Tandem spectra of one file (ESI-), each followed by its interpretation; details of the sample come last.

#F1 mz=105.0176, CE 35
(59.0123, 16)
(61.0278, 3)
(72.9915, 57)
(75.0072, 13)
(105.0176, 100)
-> Neutral losses: CH2O to 75.0072, CH4O to 72.9915, CH2O2 to 59.0123. Retention 354 s.

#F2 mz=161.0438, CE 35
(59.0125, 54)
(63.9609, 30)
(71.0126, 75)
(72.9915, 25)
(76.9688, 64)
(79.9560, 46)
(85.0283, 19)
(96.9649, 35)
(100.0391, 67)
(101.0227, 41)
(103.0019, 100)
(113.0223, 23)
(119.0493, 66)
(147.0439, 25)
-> Neutral losses: C2H4O2 to 101.0227. Fragments with one fitting formula: 71.0126 C3H3O2-, 59.0125 C2H3O2-. Retention 366 s.

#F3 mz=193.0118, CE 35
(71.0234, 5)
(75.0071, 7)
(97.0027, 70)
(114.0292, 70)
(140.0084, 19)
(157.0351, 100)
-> The ion is C4H6ClN4O3-. This ion alone may not settle the call. Some main peaks are unassigned, so the spectrum may be mixed. Retention 408 s.

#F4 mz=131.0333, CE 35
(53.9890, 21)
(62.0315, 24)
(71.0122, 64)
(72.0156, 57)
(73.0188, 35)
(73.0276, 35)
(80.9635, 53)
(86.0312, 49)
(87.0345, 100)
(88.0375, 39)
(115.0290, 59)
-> Tentative composition C5H7O4-. This ion alone may not settle the call. Some main peaks are unassigned, so the spectrum may be mixed. Retention 428 s.

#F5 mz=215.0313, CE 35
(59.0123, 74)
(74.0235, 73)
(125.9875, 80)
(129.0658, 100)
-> Tentative composition C5H12O7P-. Retention 455 s.

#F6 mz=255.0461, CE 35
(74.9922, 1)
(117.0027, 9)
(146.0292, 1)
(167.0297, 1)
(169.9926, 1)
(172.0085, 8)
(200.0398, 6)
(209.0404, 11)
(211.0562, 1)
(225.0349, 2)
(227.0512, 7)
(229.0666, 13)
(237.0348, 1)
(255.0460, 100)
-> Neutral losses: CO to 227.0512, CH2O2 to 209.0404. Retention 503 s.

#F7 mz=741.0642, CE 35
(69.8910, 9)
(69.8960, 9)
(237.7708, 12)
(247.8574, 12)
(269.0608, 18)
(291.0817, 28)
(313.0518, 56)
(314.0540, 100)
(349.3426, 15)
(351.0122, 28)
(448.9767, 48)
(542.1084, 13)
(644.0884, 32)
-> Ranked ion formulas (unconfirmed): C29H26O21P- (74% of fragment height). Retention 555 s.

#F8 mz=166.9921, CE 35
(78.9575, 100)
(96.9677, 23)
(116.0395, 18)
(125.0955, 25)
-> Likely inorganic or metal-containing ion. Estimated probability 0.80. Retention 555 s.

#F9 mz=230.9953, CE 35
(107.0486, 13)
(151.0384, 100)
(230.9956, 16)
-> The ion is C8H7O6S-. This scan alone may not settle the call. Some main peaks are unassigned, so the spectrum may be mixed. Retention 603 s.

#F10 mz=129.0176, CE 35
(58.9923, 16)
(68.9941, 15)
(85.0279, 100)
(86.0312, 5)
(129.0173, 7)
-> Tentative composition C5H5O4-. Retention 630 s.

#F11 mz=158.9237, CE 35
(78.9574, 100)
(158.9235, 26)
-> Likely inorganic or metal-containing ion. Estimated probability 0.80. Retention 843 s.

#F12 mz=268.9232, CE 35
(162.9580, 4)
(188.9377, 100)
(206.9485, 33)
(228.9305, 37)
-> Likely inorganic or metal-containing ion. Estimated probability 0.80. Retention 1003 s.

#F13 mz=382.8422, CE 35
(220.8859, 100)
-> Likely inorganic or metal-containing ion. Estimated probability 0.80. Retention 1039 s.

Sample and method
Organism or sample type: Mus musculus
Instrument: Thermo Q Exactive Orbitrap
Genotype: Akita diabetic dam
Treatment: 13C-glucose infusion of dam for 3 hours
Material: maternal serum
Health: diabetic pregnancy (hyperglycemic)
Time: embryonic day 15
Dataset: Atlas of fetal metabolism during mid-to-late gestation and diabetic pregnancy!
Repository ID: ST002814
